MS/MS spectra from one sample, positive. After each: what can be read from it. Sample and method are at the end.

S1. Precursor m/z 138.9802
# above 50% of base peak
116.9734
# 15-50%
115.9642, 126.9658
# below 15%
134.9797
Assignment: Likely inorganic or metal-containing ion. (p = 0.80). Elutes at 12.9 min.

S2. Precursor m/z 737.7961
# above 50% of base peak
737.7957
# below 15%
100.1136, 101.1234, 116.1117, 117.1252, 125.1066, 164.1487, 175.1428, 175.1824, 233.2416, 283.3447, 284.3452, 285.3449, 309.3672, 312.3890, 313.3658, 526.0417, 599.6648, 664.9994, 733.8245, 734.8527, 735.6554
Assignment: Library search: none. Formula: undetermined. Low-mass fragments fit 125.1066 C7H13N2+. Elutes at 11.9 min.

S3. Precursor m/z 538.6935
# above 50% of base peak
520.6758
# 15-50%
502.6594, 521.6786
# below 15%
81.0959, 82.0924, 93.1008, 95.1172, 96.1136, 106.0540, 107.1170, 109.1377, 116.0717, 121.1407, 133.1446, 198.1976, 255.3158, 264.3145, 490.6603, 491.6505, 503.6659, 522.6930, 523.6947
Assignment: Likely inorganic or metal-containing ion. (p = 0.80). Elutes at 9.0 min.

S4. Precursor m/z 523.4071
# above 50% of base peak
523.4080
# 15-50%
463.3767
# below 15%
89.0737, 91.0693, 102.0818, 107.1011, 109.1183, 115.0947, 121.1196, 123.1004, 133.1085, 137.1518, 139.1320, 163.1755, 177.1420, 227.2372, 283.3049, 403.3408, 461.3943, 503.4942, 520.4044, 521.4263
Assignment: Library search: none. Formula: undetermined. Elutes at 5.7 min.

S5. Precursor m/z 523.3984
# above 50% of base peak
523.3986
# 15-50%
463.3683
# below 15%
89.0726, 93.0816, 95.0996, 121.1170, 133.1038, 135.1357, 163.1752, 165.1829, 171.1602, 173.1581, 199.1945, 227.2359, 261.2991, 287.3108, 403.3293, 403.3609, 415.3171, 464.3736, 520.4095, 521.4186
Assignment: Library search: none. Formula: undetermined. Elutes at 5.6 min.

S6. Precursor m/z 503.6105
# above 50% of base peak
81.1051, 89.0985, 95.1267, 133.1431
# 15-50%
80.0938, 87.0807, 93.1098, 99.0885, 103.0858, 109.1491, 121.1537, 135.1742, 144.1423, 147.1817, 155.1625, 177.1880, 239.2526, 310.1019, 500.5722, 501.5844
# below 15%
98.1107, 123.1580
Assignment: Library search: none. Formula: undetermined. Low-mass fragments fit 103.0858 C4H11N2O+, 87.0807 C5H11O+. Elutes at 6.3 min.

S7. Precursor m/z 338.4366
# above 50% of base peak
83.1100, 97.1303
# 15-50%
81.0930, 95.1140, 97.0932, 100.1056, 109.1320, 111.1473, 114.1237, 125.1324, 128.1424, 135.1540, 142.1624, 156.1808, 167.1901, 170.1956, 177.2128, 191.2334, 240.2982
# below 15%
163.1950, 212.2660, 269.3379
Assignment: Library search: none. Formula: undetermined. Low-mass fragments fit 128.1424 C8H18N+, 125.1324 C9H17+. Elutes at 7.5 min.

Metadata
Source: Homo sapiens
MS platform: maXis
Study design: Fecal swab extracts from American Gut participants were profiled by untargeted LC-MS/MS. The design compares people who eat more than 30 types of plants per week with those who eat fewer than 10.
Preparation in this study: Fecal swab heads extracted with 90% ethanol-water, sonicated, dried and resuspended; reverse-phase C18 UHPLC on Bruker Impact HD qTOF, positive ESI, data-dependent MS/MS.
Extract: 90% ethanol-water
Material: feces (swab extract)
Data set: AMG Veg 500 09222016
MassIVE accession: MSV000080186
